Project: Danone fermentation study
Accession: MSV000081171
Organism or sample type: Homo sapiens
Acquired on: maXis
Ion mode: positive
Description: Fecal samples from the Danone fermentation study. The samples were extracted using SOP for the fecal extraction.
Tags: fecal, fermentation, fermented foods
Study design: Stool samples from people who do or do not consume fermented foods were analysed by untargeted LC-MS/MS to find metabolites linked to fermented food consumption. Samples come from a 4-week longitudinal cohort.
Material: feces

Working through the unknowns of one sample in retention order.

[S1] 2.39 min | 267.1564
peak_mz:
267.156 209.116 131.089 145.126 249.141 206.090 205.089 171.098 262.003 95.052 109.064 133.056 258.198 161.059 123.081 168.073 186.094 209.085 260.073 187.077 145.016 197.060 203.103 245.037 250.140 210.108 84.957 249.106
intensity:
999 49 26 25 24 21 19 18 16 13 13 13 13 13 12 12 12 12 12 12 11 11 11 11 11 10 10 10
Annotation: Tentative composition C13H24NaO4+. This scan alone may not settle the call.

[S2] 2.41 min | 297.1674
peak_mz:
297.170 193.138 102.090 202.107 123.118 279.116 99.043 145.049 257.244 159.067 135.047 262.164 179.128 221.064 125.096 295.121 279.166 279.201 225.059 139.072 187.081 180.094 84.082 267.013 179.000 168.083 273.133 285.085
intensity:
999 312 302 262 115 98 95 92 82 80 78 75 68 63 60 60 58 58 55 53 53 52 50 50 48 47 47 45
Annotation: Fragments with one fitting formula: 125.096 C8H13O+, 123.118 C9H15+. No formula scored well. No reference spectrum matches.

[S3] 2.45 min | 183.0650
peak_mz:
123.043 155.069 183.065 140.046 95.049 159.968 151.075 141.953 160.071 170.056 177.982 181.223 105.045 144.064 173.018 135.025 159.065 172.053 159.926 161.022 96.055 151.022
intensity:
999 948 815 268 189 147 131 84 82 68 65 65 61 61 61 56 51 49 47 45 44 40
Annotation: Likely Syringaldehyde, COc1cc(C=O)cc(OC)c1O (C9H10O4, [M+H]+). Likely class: Phenols.
Fragment ions: 183.065 C9H11O4+ precursor; 155.069 C8H11O3+ loss of CO; 140.046 C7H8O3+•; 123.043 C7H7O2+ loss of C2H4O2; 95.049 C6H7O+ loss of C3H4O3
Ranked candidates for C9H10O4 [M+H]+: Syringaldehyde, COc1cc(C=O)cc(OC)c1O, p=0.79; other, p=0.21

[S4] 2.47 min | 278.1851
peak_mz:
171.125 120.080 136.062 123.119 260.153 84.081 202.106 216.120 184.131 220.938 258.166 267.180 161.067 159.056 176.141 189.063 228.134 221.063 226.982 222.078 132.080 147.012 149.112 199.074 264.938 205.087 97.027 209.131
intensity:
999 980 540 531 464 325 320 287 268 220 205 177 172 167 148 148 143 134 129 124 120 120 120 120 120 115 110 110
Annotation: Fragments with one fitting formula: 132.080 C9H10N+, 120.080 C8H10N+, 84.081 C5H10N+. Possible markers: 120.080 (phenylalanine immonium), 84.081 (lysine or pipecolate immonium). No formula scored well. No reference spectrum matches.

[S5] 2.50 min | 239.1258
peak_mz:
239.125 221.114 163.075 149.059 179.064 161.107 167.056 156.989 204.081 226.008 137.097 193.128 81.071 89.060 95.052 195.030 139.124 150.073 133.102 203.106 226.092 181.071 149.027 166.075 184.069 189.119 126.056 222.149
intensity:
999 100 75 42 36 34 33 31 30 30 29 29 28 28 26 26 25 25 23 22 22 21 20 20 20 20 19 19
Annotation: Tentative composition C11H20NaO4+. This scan alone may not settle the call.

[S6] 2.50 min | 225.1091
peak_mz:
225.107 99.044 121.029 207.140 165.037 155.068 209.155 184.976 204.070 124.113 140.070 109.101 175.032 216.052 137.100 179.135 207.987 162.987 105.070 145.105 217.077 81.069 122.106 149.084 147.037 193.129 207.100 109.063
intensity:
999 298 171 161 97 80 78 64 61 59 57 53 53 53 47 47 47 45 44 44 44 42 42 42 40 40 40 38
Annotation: Fragments with one fitting formula: 109.101 C8H13+, 81.069 C6H9+. No formula scored well. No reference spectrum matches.

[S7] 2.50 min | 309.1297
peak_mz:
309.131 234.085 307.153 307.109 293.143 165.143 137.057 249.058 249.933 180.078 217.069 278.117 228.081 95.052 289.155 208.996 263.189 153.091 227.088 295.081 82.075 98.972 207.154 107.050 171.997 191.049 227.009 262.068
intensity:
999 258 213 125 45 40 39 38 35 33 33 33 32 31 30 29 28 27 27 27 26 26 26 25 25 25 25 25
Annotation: Tentative composition C14H22NaO6+. This scan alone may not settle the call.

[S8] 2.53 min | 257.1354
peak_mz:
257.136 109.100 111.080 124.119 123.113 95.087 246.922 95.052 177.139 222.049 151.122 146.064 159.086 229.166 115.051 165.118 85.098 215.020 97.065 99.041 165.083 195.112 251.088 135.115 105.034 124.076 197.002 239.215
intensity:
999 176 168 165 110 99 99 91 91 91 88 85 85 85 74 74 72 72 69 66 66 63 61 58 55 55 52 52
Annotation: The ion is C11H22NaO5+. Another ion of the same compound would help confirm this.

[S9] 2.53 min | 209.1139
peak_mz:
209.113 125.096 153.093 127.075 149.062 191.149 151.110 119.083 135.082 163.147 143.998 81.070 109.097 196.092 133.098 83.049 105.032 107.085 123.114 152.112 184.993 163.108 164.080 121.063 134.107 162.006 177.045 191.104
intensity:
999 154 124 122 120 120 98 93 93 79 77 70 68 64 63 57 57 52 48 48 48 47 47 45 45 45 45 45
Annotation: Tentative composition C10H18NaO3+. This scan alone may not settle the call.

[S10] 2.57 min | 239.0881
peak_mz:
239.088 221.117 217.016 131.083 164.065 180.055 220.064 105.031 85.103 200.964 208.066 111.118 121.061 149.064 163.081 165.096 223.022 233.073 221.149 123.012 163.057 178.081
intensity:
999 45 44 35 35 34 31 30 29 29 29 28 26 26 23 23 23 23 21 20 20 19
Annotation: Tentative composition C10H16NaO5+. Another ion of the same compound would help confirm this.

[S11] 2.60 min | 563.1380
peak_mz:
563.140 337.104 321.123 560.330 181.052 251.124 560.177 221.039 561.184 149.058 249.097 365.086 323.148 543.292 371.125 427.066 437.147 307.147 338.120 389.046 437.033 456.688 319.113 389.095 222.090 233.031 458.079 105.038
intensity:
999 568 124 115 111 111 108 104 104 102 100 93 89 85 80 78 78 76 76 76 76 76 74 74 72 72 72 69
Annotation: Tentative composition C24H28NaO14+. This scan alone may not settle the call.
Fragment ions: 563.140 C24H28NaO14+ precursor; 458.079 C20H19NaO11+•; 427.066 C21H15O10+; 389.046 C16H14NaO10+; 365.086 C17H17O9+; 337.104 C18H18NaO5+; 319.113 C15H20NaO6+; 251.124 C12H20NaO4+; 249.097 C10H17O7+; 149.058 C7H10NaO2+

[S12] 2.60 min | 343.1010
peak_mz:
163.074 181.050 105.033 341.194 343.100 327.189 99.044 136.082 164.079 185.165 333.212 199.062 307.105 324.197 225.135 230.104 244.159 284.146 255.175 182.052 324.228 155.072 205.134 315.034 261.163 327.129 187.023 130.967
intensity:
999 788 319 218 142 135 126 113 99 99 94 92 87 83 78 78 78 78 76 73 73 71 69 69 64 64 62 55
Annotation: Likely formula C15H20O10 ([M+H-H2O]+, ion C15H19O9+). This scan alone may not settle the call.
Fragment ions: 343.100 C15H19O9+ precursor; 187.023 C7H7O6+; 181.050 C9H9O4+; 163.074 C10H11O2+; 105.033 C7H5O+; 99.044 C5H7O2+
Ranked candidates for C15H20O10 [M+H-H2O]+: COc1cc(C(=O)OCC2OC(O)C(O)C(O)C2O)cc(OC)c1O, p=0.24; Benzoic acid + 1O, 2MeO, O-Hex, COc1cc(C(=O)OC2OC(CO)C(O)C(O)C2O)cc(OC)c1O, p=0.07; COc1cc(C(=O)OC2C(O)OC(CO)C(O)C2O)cc(OC)c1O, p=0.04; COc1cc(C(=O)OC2C(O)C(O)OC(CO)C2O)cc(OC)c1O (in silico), p=0.03; other, p=0.62

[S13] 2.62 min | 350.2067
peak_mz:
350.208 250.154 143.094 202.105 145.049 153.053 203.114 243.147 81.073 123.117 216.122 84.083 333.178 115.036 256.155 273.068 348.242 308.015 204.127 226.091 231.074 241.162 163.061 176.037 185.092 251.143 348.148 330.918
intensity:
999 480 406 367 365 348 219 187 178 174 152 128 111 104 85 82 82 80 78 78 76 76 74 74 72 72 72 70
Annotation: Fragments with one fitting formula: 123.117 C9H15+. No formula scored well. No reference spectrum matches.

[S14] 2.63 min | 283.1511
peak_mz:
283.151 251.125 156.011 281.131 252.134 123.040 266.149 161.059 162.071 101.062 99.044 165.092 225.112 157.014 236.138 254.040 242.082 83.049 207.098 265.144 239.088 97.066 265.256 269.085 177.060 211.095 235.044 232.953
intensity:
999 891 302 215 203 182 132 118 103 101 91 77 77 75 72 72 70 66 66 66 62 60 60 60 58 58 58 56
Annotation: Neutral losses: CH4O to 251.125. Fragments with one fitting formula: 99.044 C5H7O2+, 97.066 C6H9O+. No formula scored well. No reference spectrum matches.

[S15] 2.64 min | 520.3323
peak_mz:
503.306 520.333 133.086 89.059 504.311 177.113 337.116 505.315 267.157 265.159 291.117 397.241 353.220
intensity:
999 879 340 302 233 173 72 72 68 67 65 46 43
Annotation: Likely undecaethylene glycol, OCCOCCOCCOCCOCCOCCOCCOCCOCCOCCOCCO (C22H46O12, [M+NH4]+).
Fragment ions: 520.333 C22H50NO12+ precursor; 503.306 C22H47O12+ loss of NH3; 267.157 C15H23O4+; 265.159 C19H21O+; 177.113 C8H17O4+ (*CCOCCOCCOCCO); 133.086 C6H13O3+ (*CCOCCOCCO); 89.059 C4H9O2+ (*CCOCCO)
Ranked candidates for C22H46O12 [M+NH4]+: undecaethylene glycol, OCCOCCOCCOCCOCCOCCOCCOCCOCCOCCOCCO, p=0.82; other, p=0.18

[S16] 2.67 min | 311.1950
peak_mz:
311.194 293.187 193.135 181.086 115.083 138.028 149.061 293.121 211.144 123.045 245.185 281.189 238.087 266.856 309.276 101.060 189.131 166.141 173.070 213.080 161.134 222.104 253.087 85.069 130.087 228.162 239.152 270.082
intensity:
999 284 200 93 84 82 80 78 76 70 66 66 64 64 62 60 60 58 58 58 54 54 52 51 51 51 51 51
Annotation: Fragments with one fitting formula: 130.087 C6H12NO2+, 101.060 C5H9O2+. No formula scored well. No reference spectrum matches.

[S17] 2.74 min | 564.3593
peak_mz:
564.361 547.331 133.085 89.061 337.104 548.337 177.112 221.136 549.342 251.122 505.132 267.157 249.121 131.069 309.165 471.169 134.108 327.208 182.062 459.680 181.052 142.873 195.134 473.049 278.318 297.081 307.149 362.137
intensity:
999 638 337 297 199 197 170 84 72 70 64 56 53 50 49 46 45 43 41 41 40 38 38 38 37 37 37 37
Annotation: Likely dodecaethylene glycol, OCCOCCOCCOCCOCCOCCOCCOCCOCCOCCOCCOCCO (C24H50O13, [M+NH4]+).
Fragment ions: 564.361 C24H54NO13+ precursor; 547.331 C24H51O13+ loss of NH3; 297.081 C10H17O10+; 267.157 C15H23O4+; 177.112 C8H17O4+ (*CCOCCOCCOCCO); 133.085 C6H13O3+ (*CCOCCOCCO)
Ranked candidates for C24H50O13 [M+NH4]+: dodecaethylene glycol, OCCOCCOCCOCCOCCOCCOCCOCCOCCOCCOCCOCCO, p=0.72; other, p=0.28

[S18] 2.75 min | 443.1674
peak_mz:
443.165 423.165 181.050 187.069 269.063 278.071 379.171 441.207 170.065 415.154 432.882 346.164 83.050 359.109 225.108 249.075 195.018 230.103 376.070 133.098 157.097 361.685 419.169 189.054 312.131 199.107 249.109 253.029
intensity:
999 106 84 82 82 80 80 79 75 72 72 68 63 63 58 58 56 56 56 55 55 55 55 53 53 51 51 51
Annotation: Tentative composition C22H28NaO8+. This scan alone may not settle the call.

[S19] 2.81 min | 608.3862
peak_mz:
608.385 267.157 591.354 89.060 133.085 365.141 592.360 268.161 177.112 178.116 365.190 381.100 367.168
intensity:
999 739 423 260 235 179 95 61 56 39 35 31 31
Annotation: The ion is C26H58NO14+.
